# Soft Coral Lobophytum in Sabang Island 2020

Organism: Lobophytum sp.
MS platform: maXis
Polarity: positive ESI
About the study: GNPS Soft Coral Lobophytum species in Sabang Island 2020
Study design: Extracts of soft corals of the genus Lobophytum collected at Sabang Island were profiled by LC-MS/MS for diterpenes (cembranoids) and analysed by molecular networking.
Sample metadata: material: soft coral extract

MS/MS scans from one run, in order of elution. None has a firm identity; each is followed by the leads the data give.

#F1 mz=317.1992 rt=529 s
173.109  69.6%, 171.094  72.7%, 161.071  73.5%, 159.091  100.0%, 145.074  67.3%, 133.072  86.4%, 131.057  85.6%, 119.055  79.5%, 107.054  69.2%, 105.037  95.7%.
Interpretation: No confident match or formula.

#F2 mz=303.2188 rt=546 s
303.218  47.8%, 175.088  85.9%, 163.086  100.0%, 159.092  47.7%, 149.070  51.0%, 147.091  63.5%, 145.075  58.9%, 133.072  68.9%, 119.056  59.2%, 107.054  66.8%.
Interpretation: Unknown.

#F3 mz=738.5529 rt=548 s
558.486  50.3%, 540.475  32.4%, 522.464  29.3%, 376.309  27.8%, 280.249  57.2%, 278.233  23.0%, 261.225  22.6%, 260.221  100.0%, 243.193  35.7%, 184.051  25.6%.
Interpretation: Unknown.

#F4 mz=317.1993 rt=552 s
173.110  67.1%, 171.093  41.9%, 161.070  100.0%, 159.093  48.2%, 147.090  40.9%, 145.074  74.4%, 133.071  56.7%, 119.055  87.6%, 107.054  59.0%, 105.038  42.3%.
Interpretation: Unknown.

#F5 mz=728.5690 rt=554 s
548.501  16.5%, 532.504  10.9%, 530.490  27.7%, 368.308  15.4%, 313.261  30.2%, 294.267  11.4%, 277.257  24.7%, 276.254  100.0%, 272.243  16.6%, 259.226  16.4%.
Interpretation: Likely the lipid HexCer 35:2;O3 (C41H77NO9, [M+H]+). This scan alone may not settle the call. (p = 0.74).
Peak formulas, by exact mass: 368.308 C26H40O+•; 276.254 C15H34NO3+; 259.226 C15H31O3+

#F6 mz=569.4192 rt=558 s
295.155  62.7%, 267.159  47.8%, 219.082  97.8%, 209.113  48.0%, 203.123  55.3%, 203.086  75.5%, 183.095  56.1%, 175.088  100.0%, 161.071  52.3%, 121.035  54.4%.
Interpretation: No annotation.

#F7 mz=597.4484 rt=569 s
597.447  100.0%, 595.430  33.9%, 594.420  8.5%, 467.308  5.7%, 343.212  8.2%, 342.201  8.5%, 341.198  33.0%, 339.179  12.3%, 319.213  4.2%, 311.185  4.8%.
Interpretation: Not annotated.

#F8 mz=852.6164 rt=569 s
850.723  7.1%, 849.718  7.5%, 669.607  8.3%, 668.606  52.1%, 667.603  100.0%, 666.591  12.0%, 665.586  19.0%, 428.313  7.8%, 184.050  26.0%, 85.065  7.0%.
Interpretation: Best ion formula, uncertain: C48H87NO9P+. (p = 0.52).
Peak formulas, by exact mass: 667.603 C45H79O3+ (C3H8NO6P lost); 428.313 C20H47NO6P+; 85.065 C5H9O+

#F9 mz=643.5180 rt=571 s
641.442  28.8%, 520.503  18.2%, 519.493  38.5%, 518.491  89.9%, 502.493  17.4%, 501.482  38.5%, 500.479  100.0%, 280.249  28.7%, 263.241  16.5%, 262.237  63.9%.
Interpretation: Best ion formula, uncertain: C36H72N2O5P+. Another ion of the same compound would help confirm this.

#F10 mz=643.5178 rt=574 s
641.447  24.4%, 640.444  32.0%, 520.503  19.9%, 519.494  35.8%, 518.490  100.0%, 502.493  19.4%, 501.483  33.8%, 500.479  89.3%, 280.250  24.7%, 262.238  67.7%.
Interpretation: Best ion formula, uncertain: C36H72N2O5P+. Another ion of the same compound would help confirm this.

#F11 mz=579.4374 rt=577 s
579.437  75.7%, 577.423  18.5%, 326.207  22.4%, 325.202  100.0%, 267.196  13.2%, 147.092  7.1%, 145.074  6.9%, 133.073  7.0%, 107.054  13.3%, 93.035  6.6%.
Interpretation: Tentative formulas, best first: C33H59N2O6+ (41% of fragment height).

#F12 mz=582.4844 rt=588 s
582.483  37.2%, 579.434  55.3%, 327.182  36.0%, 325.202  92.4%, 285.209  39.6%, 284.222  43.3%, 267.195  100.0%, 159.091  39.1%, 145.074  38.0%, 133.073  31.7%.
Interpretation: Unknown.

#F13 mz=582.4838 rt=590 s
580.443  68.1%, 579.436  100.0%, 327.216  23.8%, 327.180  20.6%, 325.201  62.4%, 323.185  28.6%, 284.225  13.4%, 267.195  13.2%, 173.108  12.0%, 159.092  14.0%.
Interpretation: Not annotated.

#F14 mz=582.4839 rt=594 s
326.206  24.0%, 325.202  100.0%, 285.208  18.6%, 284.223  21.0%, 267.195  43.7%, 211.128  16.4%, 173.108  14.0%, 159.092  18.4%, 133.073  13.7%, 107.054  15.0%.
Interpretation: Not annotated.

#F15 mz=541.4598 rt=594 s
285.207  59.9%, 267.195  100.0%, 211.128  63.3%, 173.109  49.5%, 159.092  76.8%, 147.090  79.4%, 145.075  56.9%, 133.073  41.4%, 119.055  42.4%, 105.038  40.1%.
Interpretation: Unassigned.

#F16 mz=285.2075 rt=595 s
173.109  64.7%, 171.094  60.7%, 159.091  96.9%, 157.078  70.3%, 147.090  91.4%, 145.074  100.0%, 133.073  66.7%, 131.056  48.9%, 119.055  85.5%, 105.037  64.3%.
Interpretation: Unknown.

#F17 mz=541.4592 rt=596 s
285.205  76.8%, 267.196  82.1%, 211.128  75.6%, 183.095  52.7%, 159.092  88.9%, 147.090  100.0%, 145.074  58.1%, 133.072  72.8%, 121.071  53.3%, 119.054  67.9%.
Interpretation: Unassigned.

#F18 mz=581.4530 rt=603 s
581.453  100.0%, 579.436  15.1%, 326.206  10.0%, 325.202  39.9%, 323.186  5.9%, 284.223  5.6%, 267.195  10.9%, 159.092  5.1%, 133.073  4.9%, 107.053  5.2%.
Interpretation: Unassigned.

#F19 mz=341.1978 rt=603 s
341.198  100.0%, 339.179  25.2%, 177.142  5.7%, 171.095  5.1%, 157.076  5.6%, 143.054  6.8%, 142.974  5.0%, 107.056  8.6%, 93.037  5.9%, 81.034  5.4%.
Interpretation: Low-mass fragments fit 81.034 C5H5O+.

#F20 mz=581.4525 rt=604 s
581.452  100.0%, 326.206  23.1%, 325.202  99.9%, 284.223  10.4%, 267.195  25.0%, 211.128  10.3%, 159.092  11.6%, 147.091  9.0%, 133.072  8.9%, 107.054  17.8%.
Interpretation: No confident match or formula.

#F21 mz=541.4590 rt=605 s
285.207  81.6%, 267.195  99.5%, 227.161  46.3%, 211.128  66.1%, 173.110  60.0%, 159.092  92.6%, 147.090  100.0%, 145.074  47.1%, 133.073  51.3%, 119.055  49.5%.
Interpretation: Unknown.

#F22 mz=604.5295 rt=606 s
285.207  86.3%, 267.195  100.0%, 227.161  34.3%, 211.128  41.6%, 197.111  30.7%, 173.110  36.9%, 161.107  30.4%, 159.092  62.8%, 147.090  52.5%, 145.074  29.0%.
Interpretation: Low-mass fragments fit 161.107 C10H13N2+.

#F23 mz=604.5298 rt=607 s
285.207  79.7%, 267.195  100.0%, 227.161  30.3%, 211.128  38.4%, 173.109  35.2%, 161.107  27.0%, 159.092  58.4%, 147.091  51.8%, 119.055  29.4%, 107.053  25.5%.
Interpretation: Low-mass fragments fit 161.107 C10H13N2+.

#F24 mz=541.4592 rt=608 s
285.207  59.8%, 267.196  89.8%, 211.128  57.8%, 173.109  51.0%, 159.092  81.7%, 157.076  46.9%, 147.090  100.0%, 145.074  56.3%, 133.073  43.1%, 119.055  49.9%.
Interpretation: Unassigned.

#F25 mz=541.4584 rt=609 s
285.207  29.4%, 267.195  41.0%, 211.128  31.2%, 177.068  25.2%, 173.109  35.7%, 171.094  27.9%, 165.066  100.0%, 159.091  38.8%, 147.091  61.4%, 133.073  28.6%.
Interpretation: No confident match or formula.

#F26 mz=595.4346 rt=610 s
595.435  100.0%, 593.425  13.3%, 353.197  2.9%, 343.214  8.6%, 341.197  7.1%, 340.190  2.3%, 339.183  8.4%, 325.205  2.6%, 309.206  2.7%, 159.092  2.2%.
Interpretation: No annotation.

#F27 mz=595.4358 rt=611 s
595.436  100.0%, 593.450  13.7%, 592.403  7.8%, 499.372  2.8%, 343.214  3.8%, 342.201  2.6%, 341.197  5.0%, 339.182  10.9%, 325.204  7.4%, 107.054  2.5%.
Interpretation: Unassigned.

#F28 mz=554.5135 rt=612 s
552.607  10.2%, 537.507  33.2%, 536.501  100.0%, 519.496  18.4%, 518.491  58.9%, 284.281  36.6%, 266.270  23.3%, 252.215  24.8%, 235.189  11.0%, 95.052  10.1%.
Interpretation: Neutral losses: H2O to 536.501, 2 H2O to 518.491.

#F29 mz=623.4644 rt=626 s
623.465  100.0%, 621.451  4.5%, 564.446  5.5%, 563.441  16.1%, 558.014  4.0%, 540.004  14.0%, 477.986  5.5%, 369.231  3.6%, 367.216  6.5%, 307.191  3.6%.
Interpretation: Neutral losses: C2H4O2 to 563.441.

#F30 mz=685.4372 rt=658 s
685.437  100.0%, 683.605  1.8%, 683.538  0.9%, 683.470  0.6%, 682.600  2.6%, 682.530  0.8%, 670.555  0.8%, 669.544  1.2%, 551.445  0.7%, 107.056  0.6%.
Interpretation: Best ion formula, uncertain: C42H63NaO4P+. Another ion of the same compound would help confirm this.
